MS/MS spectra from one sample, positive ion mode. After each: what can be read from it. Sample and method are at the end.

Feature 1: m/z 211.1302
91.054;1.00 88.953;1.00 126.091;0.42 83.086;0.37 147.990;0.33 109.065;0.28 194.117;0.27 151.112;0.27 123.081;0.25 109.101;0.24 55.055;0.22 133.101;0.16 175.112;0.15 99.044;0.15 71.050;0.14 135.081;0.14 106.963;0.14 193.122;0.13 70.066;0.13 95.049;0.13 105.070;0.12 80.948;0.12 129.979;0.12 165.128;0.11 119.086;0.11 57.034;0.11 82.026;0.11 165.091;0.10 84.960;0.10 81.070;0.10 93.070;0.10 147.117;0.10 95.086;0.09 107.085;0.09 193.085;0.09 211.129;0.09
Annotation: Small ions: 135.081 C9H11O+, 83.086 C6H11+, 71.050 C4H7O+, 57.034 C3H5O+, 55.055 C4H7+. Formula: undetermined. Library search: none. RT 2.5 min.

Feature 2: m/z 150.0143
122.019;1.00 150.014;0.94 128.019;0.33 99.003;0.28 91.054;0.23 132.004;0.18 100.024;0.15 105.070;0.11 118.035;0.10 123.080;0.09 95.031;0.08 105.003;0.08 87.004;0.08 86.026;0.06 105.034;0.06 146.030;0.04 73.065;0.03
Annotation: Precursor loses H2O to 132.004, CO to 122.019. Formula: undetermined. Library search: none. RT 2.5 min.

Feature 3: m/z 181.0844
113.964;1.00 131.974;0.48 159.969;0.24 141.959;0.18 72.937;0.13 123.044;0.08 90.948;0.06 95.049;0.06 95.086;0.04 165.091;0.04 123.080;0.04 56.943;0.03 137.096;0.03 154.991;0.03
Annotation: Reads as inorganic or metal-containing ion. (p = 0.80). RT 2.5 min.

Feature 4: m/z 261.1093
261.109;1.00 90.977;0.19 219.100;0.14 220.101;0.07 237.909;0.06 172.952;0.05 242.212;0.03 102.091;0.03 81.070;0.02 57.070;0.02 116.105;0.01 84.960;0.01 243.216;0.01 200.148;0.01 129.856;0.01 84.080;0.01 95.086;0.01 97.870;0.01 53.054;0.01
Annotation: Tentative composition C13H18NaO4+. The call may need more than this one scan. RT 2.4 min.

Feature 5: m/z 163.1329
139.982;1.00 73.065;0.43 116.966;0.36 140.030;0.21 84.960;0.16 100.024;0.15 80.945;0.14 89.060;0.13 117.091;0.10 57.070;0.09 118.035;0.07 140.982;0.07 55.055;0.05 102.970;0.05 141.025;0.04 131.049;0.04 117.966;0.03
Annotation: The ion is C8H19O3+. Much of the strong signal is not assigned to this ion. RT 2.3 min.

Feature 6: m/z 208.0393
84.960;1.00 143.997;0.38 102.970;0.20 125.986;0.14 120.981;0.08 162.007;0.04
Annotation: Reads as calcium adduct ion (CaC7H10N3O2+). (p = 0.80). RT 2.5 min.

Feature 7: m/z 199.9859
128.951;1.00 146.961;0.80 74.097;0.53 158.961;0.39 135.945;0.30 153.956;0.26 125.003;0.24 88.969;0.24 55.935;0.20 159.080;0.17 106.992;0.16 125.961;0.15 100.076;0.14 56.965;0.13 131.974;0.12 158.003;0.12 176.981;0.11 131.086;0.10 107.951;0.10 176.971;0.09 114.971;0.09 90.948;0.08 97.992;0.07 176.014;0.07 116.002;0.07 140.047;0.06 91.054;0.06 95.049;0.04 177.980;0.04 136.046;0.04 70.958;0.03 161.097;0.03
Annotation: Reads as inorganic or metal-containing ion. (p = 0.80). RT 2.4 min.

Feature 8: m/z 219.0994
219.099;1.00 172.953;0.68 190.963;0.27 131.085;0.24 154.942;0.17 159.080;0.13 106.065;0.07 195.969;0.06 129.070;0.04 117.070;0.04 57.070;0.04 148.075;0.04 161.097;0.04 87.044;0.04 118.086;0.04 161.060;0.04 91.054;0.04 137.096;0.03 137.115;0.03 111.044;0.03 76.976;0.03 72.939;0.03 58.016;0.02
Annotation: Reads as inorganic or metal-containing ion. This scan alone may not settle the call. (p = 0.78). RT 2.3 min.

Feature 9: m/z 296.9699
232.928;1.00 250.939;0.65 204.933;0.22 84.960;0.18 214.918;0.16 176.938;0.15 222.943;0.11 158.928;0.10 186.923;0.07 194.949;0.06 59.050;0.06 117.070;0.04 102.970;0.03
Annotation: Reads as inorganic or metal-containing ion. (p = 0.80). RT 2.5 min.

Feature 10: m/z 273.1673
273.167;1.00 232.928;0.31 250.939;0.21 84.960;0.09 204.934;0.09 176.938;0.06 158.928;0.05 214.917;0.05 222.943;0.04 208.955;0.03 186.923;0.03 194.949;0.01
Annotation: The ion is C12H26NaO5+. Another ion of the same compound would help confirm this. RT 2.3 min.

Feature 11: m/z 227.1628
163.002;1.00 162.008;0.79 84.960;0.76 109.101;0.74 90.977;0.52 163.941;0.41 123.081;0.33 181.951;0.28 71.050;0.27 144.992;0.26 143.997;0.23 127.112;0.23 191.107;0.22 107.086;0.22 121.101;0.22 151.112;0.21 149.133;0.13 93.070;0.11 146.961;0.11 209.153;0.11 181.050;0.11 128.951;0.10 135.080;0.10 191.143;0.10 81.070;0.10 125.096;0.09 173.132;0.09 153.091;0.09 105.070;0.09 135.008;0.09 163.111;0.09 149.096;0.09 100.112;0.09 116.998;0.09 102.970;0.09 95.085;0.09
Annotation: Precursor loses H2O to 209.153. Small ions: 151.112 C10H15O+, 149.133 C11H17+, 127.112 C8H15O+, 125.096 C8H13O+, 123.081 C8H11O+, 121.101 C9H13+, 109.101 C8H13+, 107.086 C8H11+, 95.085 C7H11+, 93.070 C7H9+, 81.070 C6H9+, 71.050 C4H7O+. Formula: undetermined. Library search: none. RT 2.5 min.

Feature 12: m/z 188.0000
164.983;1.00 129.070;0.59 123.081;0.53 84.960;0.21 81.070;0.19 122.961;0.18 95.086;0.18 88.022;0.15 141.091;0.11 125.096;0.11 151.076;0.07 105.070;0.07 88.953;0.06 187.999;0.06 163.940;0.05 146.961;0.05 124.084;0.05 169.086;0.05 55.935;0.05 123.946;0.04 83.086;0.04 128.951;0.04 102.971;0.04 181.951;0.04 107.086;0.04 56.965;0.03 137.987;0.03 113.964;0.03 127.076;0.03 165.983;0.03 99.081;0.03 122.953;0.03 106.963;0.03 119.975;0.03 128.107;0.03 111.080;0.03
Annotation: Reads as inorganic or metal-containing ion. This scan alone may not settle the call. (p = 0.78). RT 2.3 min.

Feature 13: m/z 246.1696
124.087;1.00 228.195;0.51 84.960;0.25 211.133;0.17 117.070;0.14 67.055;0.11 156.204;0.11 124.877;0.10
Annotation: Tentative composition C12H24NO4+. This scan alone may not settle the call. RT 2.3 min.

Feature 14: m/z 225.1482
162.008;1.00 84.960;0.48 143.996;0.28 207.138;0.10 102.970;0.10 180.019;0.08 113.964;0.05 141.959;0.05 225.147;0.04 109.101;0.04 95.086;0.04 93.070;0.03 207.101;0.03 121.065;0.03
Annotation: Tentative composition C13H21O3+. This scan alone may not settle the call. Much of the strong signal is not assigned to this ion. RT 2.3 min.

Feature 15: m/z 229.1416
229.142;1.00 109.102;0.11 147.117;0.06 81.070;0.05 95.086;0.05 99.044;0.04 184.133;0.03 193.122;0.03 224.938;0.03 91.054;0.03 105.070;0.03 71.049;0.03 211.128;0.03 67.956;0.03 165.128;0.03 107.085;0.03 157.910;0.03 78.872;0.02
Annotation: Small ions: 107.085 C8H11+. Formula: undetermined. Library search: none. RT 2.4 min.

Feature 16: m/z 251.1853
59.050;1.00(C3H7O+) 117.091;0.15(C6H13O2+) 57.034;0.08(C3H5O+) 232.928;0.05 84.960;0.04
Annotation: [M+H]+ of C12H26O5; best candidate, uncertain: Tetrapropylene glycol, CC(O)COC(C)COC(C)COC(C)CO. Class: Organooxygen compounds. (p = 0.64). RT 2.3 min.
Chance of each structure for C12H26O5 [M+H]+: Tetrapropylene glycol, CC(O)COC(C)COC(C)COC(C)CO (0.64) | CC(O)COC(C)COCC(C)OCC(C)O (0.05) | other (0.31)

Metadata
Organism or sample type: Homo sapiens
MS platform: Q Exactive
Sample metadata: method: C18 positive ESI, Q Exactive; material: standard mix of compounds; run type: standard
Title: Amerindians UrbanizationGradient
